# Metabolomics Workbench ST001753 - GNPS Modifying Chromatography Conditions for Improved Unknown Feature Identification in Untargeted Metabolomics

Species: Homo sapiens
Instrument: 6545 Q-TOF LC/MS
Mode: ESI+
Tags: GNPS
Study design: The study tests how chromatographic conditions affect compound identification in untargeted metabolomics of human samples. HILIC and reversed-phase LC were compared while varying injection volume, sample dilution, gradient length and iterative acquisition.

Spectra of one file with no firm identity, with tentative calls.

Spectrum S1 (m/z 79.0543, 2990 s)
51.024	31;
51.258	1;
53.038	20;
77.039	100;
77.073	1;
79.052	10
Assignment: Ion formula probably C6H7+.

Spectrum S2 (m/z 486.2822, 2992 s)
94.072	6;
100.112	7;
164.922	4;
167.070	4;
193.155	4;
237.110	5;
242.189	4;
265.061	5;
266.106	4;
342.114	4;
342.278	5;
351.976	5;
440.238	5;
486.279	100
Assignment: By mass alone: 100.112 C6H14N+.

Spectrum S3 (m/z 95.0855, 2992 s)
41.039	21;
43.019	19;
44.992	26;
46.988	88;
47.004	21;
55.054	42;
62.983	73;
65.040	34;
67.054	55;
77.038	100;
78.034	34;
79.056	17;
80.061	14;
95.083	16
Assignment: Ion formula probably C7H11+. This spectrum alone may not be enough to confirm it. Much of the strong signal is not assigned to this ion.
